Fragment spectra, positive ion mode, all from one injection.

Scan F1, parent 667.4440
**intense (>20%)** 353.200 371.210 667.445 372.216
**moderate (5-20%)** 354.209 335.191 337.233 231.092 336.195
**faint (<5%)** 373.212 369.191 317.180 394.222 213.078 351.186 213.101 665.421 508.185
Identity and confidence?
Ranked ion formulas (unconfirmed): C36H64N2O7P+ (score 0.13, explains 87%). tR 6.1 min.

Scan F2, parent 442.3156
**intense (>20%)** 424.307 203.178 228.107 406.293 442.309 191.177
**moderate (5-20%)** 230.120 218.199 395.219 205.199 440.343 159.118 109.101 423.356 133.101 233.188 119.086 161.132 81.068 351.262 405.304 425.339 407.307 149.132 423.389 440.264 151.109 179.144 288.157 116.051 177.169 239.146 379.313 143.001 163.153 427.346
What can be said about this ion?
Fragment formulas: 424.307 C24H42NO5+, 159.118 C12H15+, 109.101 C8H13+. Ion formula probably C24H44NO6+. tR 6.3 min.

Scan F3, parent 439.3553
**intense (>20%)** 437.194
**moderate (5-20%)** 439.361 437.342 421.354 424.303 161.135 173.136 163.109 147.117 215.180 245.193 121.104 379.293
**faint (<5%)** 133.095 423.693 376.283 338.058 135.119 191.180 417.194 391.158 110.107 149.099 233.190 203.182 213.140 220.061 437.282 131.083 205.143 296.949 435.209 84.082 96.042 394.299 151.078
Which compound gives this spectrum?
Ion formula probably C30H47O2+. A better scan would help confirm this. Much of the strong signal is not assigned to this ion. tR 6.5 min.

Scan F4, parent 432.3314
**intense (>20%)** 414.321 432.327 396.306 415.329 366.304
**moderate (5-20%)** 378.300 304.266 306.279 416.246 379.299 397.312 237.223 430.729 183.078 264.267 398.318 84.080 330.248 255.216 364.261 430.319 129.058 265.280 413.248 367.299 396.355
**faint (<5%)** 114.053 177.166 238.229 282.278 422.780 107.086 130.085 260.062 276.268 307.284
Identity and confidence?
Ion formula probably C23H46NO6+. Confidence 0.81. tR 6.6 min.

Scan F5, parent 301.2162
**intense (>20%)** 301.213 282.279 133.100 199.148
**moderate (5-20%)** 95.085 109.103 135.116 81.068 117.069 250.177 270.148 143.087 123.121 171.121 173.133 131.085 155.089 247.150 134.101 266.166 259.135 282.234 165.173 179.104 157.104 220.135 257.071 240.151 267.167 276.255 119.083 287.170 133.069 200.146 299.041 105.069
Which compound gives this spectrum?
By mass alone: 173.133 C13H17+, 117.069 C9H9+, 105.069 C8H9+. tR 6.8 min.

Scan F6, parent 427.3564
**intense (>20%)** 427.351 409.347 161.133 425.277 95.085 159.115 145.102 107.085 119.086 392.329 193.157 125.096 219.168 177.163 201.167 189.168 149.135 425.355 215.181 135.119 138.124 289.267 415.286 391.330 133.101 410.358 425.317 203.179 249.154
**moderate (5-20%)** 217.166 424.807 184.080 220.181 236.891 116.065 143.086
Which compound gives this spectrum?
Mass differences fit H2O to 409.347. By mass alone: 161.133 C12H17+, 133.101 C10H13+, 119.086 C9H11+, 107.085 C8H11+, 95.085 C7H11+. tR 7.0 min.

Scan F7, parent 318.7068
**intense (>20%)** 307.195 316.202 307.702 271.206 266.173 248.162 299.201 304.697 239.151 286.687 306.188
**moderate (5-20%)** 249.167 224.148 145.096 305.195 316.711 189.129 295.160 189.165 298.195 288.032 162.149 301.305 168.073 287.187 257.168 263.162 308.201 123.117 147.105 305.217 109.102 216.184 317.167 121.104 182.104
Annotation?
Not annotated. tR 7.3 min.

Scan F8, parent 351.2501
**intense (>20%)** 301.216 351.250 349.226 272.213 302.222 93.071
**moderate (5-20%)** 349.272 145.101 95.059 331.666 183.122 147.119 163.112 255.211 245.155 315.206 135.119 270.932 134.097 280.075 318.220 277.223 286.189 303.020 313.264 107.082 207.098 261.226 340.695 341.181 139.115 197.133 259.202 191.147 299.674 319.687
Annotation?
By mass alone: 145.101 C11H13+, 134.097 C9H12N+, 107.082 C3H11N2O2+. tR 7.4 min.

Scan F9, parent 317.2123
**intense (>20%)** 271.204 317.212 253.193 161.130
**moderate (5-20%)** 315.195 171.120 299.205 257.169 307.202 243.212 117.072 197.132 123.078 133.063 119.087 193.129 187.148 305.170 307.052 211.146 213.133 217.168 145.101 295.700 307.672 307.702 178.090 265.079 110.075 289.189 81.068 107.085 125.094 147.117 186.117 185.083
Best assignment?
Composition C20H29O3+; not identified further. A better scan would help confirm this. tR 7.4 min.

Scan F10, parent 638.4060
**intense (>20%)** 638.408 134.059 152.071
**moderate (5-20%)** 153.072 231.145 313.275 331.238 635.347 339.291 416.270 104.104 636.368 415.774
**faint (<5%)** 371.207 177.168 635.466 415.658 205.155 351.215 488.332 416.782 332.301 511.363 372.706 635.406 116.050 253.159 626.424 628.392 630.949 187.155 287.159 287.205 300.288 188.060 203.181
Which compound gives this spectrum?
Fragment formulas: 152.071 C8H10NO2+, 134.059 C8H8NO+. Ion formula probably C38H56NO7+. Confidence 0.79. tR 7.6 min.
Possible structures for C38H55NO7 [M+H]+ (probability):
  CNc1ccccc1C(=O)OC1CC2(C)C(O)CC3(C)C(C(=O)CC4C5(C)CCC(O)C(C)(CO)C5CCC43C)C2CC1(C)C=O, p=0.08
  CNc1ccccc1C(=O)OC1CC2(C)C(O)CC3(C)C4(C)CCC5C(C)(CO)C(O)CCC5(C)C4CC4OC43C2CC1(C)C=O, p=0.07
  something else, p=0.85

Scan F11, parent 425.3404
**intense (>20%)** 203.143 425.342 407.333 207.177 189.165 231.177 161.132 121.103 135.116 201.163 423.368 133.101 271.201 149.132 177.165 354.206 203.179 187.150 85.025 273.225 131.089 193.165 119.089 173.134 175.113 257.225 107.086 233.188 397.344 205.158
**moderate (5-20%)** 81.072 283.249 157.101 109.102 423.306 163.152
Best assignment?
Fragments: 407.333 C29H43O+, 203.143 C14H19O+, 201.163 C15H21+, 189.165 C14H21+, 161.132 C12H17+, 135.116 C10H15+. Ion formula probably C29H45O2+. tR 8.2 min.

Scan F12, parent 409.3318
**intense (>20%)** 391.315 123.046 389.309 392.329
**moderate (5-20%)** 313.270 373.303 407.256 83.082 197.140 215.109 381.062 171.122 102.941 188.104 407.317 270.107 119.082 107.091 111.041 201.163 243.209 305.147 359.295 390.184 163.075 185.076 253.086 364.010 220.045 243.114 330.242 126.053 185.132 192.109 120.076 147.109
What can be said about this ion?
Ion formula probably C25H45O4+. A better scan would help confirm this. tR 8.3 min.

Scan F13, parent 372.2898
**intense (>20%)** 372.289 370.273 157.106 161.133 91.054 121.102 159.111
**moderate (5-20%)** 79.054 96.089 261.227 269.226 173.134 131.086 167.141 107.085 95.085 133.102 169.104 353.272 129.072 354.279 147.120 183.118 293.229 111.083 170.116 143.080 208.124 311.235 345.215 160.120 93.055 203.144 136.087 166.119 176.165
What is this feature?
Composition C24H38NO2+; not identified further. tR 8.5 min.

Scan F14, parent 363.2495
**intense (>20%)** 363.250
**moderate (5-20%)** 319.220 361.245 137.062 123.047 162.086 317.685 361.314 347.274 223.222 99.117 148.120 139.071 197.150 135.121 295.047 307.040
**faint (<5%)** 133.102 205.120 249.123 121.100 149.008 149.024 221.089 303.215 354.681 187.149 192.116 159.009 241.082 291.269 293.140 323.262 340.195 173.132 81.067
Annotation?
Ion formula probably C20H36NaO4+. A better scan would help confirm this. tR 8.6 min.

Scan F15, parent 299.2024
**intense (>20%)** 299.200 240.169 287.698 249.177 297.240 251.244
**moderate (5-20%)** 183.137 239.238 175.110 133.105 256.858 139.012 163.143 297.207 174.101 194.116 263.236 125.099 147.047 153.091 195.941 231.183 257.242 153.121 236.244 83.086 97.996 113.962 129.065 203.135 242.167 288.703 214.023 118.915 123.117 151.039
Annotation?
By mass alone: 123.117 C9H15+, 83.086 C6H11+. tR 8.6 min.

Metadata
Sample origin: Mus musculus
MS platform: maXis
Run details: health: FVB none; material: feces; antibiotics: none; treatment: normal chow diet; time: 5 months; method: reverse phase C18, ESI positive, maXis Impact HD; strain: FVB; extract: ethanol-water (9:1)
Title: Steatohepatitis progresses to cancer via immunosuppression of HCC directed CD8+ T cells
